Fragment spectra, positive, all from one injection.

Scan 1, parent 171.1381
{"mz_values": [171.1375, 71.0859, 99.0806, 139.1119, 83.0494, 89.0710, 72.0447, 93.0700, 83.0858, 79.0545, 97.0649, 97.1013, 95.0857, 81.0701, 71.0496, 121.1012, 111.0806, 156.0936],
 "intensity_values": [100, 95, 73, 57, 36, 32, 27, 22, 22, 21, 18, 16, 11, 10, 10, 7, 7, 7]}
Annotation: Fragment formulas: 139.1119 C9H15O+, 99.0806 C6H11O+, 93.0700 C7H9+, 83.0858 C6H11+, 83.0494 C5H7O+, 71.0859 C5H11+. C10H19O2+; most likely C10H18O2 as [M+H]+. No structure assigned. (p = 0.85). Eluted at 662 s.

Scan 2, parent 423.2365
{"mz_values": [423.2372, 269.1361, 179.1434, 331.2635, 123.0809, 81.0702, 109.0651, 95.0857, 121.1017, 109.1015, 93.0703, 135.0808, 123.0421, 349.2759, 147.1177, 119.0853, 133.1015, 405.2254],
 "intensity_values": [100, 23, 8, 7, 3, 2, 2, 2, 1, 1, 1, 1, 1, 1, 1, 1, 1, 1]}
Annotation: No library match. Formula: undetermined. By mass alone: 123.0809 C8H11O+, 109.0651 C7H9O+, 81.0702 C6H9+. Eluted at 600 s.

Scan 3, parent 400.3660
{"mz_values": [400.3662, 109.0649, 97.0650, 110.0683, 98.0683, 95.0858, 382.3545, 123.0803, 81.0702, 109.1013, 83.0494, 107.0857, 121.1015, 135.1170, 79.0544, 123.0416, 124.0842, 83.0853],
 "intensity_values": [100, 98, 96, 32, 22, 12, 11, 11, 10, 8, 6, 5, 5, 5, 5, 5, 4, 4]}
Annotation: [M+H]+ of C28H46O; best candidate, uncertain: campest-4-en-3-one, CC(C)C(C)CCC(C)C1CCC2C3CCC4=CC(=O)CCC4(C)C3CCC12C. What was isolated is the M+1 isotope of that ion. (p = 0.52). Eluted at 780 s.

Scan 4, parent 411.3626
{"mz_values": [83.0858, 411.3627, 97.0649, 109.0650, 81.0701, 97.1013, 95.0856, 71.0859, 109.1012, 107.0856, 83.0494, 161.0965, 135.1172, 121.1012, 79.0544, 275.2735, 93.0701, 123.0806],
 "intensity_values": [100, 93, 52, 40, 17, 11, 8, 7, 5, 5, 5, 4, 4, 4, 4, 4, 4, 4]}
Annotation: Peaks explained: 109.0650 C7H9O+, 97.0649 C6H9O+, 83.0858 C6H11+. [M+H]+ of C29H46O; best candidate, uncertain: Stigmasta-4,22-dien-3-one, CCC(C=CC(C)C1CCC2C3CCC4=CC(=O)CCC4(C)C3CCC12C)C(C)C. (p = 0.54). Eluted at 813 s.
Ranked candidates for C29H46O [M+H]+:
  Stigmasta-4,22-dien-3-one, CCC(C=CC(C)C1CCC2C3CCC4=CC(=O)CCC4(C)C3CCC12C)C(C)C, p=54%
  not listed, p=46%

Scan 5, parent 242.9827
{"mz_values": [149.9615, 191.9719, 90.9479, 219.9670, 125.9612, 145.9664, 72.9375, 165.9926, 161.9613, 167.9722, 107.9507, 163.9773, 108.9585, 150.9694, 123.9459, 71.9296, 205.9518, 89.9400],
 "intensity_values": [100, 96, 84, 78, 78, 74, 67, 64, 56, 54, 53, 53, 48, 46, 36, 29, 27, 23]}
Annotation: Reads as inorganic or metal-containing ion. (p = 0.80). Eluted at 937 s.

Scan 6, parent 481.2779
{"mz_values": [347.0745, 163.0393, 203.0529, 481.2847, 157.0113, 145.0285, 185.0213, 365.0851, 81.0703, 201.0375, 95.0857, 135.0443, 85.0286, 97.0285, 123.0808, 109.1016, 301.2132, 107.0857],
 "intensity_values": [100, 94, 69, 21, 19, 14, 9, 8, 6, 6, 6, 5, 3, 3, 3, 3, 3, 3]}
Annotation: C24H42NaO8+; most likely C24H42O8 as [M+Na]+. No structure assigned. This scan alone may not settle the call. (p = 0.86). Eluted at 642 s.

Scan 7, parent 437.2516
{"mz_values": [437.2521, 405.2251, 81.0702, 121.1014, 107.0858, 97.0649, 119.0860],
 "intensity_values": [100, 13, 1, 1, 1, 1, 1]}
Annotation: Fragment formulas: 405.2251 C21H34NaO6+, 121.1014 C9H13+, 81.0702 C6H9+. Tentative composition C22H38NaO7+. (p = 0.71). Eluted at 659 s.

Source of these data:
Organism listed for the study: Solanum lycopersicum
Mass spectrometer: Q Exactive
Study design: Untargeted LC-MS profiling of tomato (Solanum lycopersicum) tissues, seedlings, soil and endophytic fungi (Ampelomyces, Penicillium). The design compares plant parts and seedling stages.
Extract: methanol-water (1:1)
Method: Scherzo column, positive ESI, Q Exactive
Dataset: Tomato Endophyte Positive Mode
Keywords: Tomato, Endophyte
